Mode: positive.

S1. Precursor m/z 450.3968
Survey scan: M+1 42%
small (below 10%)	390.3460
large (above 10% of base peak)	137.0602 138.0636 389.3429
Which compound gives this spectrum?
Tentative formulas, best first: C28H52NO3+ 0.55. The first would be C28H51NO3 as [M+H]+. If C28H52NO3+: assigned ions: 389.3429 C26H45O2+, 137.0602 C8H9O2+. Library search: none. Observed at 8.1 min.

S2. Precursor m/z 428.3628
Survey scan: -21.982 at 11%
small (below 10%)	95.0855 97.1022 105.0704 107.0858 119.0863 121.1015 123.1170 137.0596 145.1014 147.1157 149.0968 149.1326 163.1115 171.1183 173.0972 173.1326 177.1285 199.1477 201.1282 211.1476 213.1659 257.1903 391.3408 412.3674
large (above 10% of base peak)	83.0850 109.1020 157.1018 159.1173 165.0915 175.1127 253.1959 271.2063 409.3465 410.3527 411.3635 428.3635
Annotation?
Composition C29H47O2+; not identified further. The selected precursor is its M+1 isotope peak. Estimated probability 0.91. Observed at 8.1 min.

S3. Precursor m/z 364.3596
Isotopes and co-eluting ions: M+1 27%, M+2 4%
small (below 10%)	81.0687 85.1006 [C6H13+] 91.0545 [C7H7+] 93.0697 [C7H9+] 95.0857 [C7H11+] 97.1023 [C7H13+] 109.1004 111.0820 114.0911 [C6H12NO+] 123.1164 [C9H15+] 125.0956 [C8H13O+] 126.0557 128.1090 131.0847 139.1129 [C9H15O+] 144.0655 145.1008 [C11H13+] 157.1011 159.1247 163.1487 [C12H19+] 182.1550 [C11H20NO+] 196.1711 [C12H22NO+] 265.2545 [C18H33O+ loss of C6H13N] 266.2514
large (above 10% of base peak)	83.0859 [C6H11+] 100.0752 [C5H10NO+] 100.1117 [C6H14N+] 107.0863 [C8H11+] 111.1183 [C8H15+] 121.1026 [C9H13+] 135.1170 [C10H15+] 138.0551 149.1336 [C11H17+] 247.2409 282.2815 [C18H36NO+ loss of C6H10] 364.3594 [C24H46NO+ (precursor)]
What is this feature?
Likely formula C24H45NO ([M+H]+, ion C24H46NO+). Estimated probability 0.83. Observed at 8.1 min.

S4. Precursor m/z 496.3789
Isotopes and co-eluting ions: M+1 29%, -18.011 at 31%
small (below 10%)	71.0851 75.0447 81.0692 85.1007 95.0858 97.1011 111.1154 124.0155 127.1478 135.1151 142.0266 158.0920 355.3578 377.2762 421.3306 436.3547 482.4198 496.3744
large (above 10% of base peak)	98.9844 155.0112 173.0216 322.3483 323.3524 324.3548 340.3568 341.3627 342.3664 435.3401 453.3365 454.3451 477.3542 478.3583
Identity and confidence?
Composition C25H55NO6P+; not identified further. Observed at 8.2 min.

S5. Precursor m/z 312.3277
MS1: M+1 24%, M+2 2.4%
small (below 10%)	72.0453 [C3H6NO+] 88.0791 95.0840 100.0756 [C5H10NO+] 102.0915 [C5H12NO+] 107.0852 [C8H11+] 109.1003 116.1074 [C6H14NO+] 117.1098 128.1122 130.1228 [C7H16NO+] 131.1285 144.1362 187.1175 280.2630
large (above 10% of base peak)	312.3280 [C20H42NO+ (precursor)]
Identity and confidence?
Tentative composition C20H42NO+. Estimated probability 0.70. Observed at 8.2 min.
Possible structures for C20H41NO [M+H]+ (probability): N,N-dimethyloctadecanamide, CCCCCCCCCCCCCCCCCC(=O)N(C)C (45%); none of these (55%)

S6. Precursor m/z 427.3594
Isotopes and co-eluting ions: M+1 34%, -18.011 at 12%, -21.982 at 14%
large (above 10% of base peak)	95.0854 [C7H11+] 105.0699 [C8H9+] 107.0860 [C8H11+] 109.1013 [C8H13+] 121.1020 [C9H13+] 131.0864 [C10H11+] 133.1013 [C10H13+] 135.1172 [C10H15+] 145.1014 [C11H13+] 147.1171 [C11H15+] 157.1017 [C12H13+] 159.1170 [C12H15+] 161.1339 [C12H17+] 163.1120 [C11H15O+] 163.1485 [C12H19+] 171.1177 [C13H15+] 173.1332 [C13H17+] 175.1125 [C12H15O+] 177.1278 [C12H17O+] 185.1330 [C14H17+] 187.1476 [C14H19+] 197.1335 [C15H17+] 199.1504 201.1275 [C14H17O+] 201.1654 [C15H21+] 211.1484 [C16H19+] 213.1651 [C16H21+] 225.1647 [C17H21+] 229.1599 [C16H21O+] 239.1807 [C18H23+] 253.1968 [C19H25+] 393.3536 394.3573 411.3648 412.3667 427.3586 [C29H47O2+ (precursor)]
Identity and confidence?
Tentative composition C29H47O2+. Estimated probability 0.63. Observed at 8.2 min.

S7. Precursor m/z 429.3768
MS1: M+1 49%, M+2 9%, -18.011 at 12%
small (below 10%)	95.0858 [C7H11+] 105.0705 [C8H9+] 109.1021 [C8H13+] 123.1180 [C9H15+] 131.0858 [C10H11+] 133.1015 [C10H13+] 135.1170 [C10H15+] 145.1020 [C11H13+] 147.1172 [C11H15+] 149.0974 [C10H13O+] 149.1330 [C11H17+] 157.1013 [C12H13+] 159.1172 [C12H15+] 161.0962 [C11H13O+] 161.1322 [C12H17+] 163.1129 [C11H15O+] 163.1484 [C12H19+] 173.1336 [C13H17+] 185.1341 [C14H17+] 187.1491 [C14H19+] 197.1331 [C15H17+] 199.1500 [C15H19+] 211.1503 [C16H19+] 213.1655 [C16H21+] 215.1439 [C15H19O+] 229.1598 [C16H21O+] 239.1811 253.1964 271.2063 [C19H27O+] 369.3177 [C26H41O+ loss of C3H8O] 394.3594 412.3678
large (above 10% of base peak)	175.1123 [C12H15O+] 393.3542 [C29H45+ loss of 2 H2O] 411.3645 [C29H47O+ loss of H2O] 429.3751 [C29H49O2+ (precursor)]
What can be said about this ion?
[M+H]+ of C29H48O2; a weak lead is CCC(CCC(C)C1CCC2C3C(=O)C=C4CC(O)CCC4(C)C3CCC12C)C(C)C or something close to it. Likely class: Steroids and steroid derivatives. Estimated probability 0.51. Observed at 8.2 min.
Possible structures for C29H48O2 [M+H]+ (probability): CCC(CCC(C)C1CCC2C3C(=O)C=C4CC(O)CCC4(C)C3CCC12C)C(C)C (24%); 6alpha-hydroxystigmast-4-en-3-one, CCC(CCC(C)C1CCC2C3CC(O)C4=CC(=O)CCC4(C)C3CCC12C)C(C)C (10%); CCC(CCC(C)C1CCC2C3C(C=O)=C4CC(O)CCC4(C)C3CCC12C)C(C)C (5%); none of these (61%)

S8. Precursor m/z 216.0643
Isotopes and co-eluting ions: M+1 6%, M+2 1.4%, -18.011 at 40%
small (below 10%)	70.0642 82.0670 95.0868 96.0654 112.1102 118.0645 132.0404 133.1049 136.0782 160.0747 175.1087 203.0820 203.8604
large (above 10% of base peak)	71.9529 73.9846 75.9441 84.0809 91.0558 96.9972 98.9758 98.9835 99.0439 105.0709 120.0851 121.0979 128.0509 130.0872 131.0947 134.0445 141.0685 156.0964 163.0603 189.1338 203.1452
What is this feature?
By mass alone: 105.0709 C8H9+. No confident formula. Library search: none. Observed at 8.2 min.

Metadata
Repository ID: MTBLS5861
